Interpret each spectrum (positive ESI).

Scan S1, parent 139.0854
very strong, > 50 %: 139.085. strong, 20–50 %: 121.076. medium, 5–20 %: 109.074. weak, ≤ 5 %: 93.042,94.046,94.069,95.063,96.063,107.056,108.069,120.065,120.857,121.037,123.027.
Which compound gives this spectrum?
Ion formula C7H11N2O+; adduct and structure open. This scan alone may not settle the call. It comes off at 3.4 min.

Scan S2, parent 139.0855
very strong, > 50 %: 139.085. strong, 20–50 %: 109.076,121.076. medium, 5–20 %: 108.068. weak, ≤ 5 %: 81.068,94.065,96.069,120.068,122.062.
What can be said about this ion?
Ion formula C7H11N2O+; adduct and structure open. This scan alone may not settle the call. It comes off at 3.4 min.

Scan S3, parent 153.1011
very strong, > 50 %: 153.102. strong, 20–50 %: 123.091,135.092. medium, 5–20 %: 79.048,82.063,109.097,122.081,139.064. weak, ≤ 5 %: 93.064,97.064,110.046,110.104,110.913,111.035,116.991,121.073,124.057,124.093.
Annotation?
Ion formula C8H13N2O+; adduct and structure open. This scan alone may not settle the call. It comes off at 3.4 min.

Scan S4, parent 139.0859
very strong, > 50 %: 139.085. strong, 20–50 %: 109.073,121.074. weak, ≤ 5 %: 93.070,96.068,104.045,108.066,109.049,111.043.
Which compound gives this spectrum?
Ion formula C7H11N2O+; adduct and structure open. This scan alone may not settle the call. It comes off at 3.5 min.

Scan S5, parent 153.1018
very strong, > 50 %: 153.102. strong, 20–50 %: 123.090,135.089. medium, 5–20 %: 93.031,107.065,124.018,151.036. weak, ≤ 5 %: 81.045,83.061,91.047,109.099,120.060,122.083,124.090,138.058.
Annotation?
Tentative composition C8H13N2O+. It comes off at 3.5 min.

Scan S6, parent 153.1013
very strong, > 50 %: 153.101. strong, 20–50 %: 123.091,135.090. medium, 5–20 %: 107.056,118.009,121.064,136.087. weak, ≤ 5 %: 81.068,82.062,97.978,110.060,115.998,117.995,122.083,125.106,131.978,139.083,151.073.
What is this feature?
Ion C8H13N2O+, likely [M+H]+ of C8H12N2O; structure open. Class: Diazines. This scan alone may not settle the call. Estimated probability 0.93. It comes off at 3.5 min.
Possible structures for C8H12N2O [M+H]+ (probability): 2-(3,6-dimethylpyrazin-2-yl)ethanol, Cc1cnc(C)c(CCO)n1 (0.18) | Cc1cnc(CCO)c(C)n1 (in silico) (0.05) | 2-(5,6-dimethylpyrazin-2-yl)ethanol, Cc1ncc(CCO)nc1C (0.03) | none of these (0.74)
Peaks: 123.091 C7H11N2+ (loss of CH2O) | 125.106 C7H13N2+ (loss of CO) | 135.090 C8H11N2+ (loss of H2O) | 153.101 precursor

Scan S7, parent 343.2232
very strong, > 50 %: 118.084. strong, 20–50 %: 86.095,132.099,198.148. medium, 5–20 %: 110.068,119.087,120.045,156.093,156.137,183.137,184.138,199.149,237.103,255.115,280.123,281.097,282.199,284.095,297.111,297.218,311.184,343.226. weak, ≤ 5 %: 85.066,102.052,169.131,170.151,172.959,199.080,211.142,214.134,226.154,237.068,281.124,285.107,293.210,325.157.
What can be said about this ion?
Tentative composition C17H31N2O5+. This scan alone may not settle the call. Estimated probability 0.84. It comes off at 3.5 min.
Peaks: 86.095 C5H12N+ | 118.084 C5H12NO2+ | 156.137 C9H18NO+ | 183.137 C11H19O2+ | 198.148 C11H20NO2+ | 211.142 C11H19N2O2+

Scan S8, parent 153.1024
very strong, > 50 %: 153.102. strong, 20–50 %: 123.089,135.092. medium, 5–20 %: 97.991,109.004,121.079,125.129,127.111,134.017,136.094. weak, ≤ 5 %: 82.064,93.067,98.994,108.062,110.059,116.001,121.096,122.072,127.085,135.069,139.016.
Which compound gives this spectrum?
Tentative composition C8H13N2O+. This scan alone may not settle the call. It comes off at 3.5 min.

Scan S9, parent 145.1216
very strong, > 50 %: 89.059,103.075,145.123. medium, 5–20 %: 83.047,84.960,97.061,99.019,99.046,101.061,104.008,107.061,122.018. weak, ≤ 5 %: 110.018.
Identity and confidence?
Losses from the precursor: C3H6 to 103.075, C4H8 to 89.059. By mass alone: 103.075 C5H11O2+, 89.059 C4H9O2+. Commonly read as 89.059 (polyethylene glycol unit), though other structures fit. Candidate ion formulas, none certain: C8H17O2+ 0.23. It comes off at 3.5 min.

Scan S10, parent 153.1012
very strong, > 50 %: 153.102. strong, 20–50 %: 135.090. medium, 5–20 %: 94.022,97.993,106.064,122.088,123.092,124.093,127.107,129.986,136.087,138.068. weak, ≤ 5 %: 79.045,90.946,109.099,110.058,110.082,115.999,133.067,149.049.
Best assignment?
Ion formula C8H13N2O+; adduct and structure open. This scan alone may not settle the call. It comes off at 3.5 min.

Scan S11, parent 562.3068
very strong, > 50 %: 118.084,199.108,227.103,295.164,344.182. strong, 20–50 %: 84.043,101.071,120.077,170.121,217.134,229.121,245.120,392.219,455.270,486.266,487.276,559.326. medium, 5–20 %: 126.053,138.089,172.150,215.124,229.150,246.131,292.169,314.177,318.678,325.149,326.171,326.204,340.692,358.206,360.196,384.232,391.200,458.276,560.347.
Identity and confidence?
By mass alone: 101.071 C4H9N2O+. It comes off at 3.5 min.

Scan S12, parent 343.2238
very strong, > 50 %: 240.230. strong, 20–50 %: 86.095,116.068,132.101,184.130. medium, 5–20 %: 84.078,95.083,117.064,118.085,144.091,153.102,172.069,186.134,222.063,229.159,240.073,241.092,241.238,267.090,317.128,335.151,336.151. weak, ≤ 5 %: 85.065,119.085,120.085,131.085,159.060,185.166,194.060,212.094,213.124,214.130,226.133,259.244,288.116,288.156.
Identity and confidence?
Tentative composition C17H31N2O5+. This scan alone may not settle the call. Estimated probability 0.83. It comes off at 3.5 min.
Peaks: 86.095 C5H12N+ | 117.064 C4H9N2O2+ | 118.085 C5H12NO2+ | 131.085 C10H11+ | 132.101 C6H14NO2+ | 153.102 C8H13N2O+ | 240.230 C15H30NO+

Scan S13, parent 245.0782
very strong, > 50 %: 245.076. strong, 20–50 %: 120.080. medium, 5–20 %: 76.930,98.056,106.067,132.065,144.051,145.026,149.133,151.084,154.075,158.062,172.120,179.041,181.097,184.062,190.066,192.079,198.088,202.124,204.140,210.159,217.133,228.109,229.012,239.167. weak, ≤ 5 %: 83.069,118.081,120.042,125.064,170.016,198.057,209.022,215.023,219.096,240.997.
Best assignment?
Not annotated. It comes off at 3.5 min.

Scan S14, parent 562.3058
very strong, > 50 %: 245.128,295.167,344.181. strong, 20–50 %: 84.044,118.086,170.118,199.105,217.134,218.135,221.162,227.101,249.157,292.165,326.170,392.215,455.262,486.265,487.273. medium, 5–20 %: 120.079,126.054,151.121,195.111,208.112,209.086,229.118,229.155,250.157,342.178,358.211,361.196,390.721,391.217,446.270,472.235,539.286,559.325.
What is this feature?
Losses from the precursor: C2H5NO2 to 487.273. By mass alone: 151.121 C9H15N2+, 118.086 C5H12NO2+, 84.044 C4H6NO+. Commonly read as 84.044 (glutamate or glutamine fragment), though other structures fit. It comes off at 3.5 min.

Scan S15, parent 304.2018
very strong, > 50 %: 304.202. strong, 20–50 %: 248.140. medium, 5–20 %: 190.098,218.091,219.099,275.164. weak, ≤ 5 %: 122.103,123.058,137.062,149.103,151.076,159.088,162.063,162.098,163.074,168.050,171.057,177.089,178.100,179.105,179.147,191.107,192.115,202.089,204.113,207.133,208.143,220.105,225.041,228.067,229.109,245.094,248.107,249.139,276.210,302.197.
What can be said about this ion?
Candidate ion formulas, none certain: C15H31NO3P+ 0.18. It comes off at 3.5 min.

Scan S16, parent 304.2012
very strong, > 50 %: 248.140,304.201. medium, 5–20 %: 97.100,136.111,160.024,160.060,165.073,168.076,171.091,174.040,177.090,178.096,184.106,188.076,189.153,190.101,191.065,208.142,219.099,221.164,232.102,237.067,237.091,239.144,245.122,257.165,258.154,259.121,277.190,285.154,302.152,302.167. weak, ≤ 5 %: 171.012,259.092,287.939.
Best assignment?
Tentative composition C17H26N3O2+. This scan alone may not settle the call. It comes off at 3.6 min.

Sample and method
Species named by the depositors: Escherichia coli
Mass spectrometer: maXis 4G
Material: culture supernatant
Medium: tryptic soy broth
Extract: solid-phase extraction, methanol eluate
Dataset: AMG Bloom Attack
Repository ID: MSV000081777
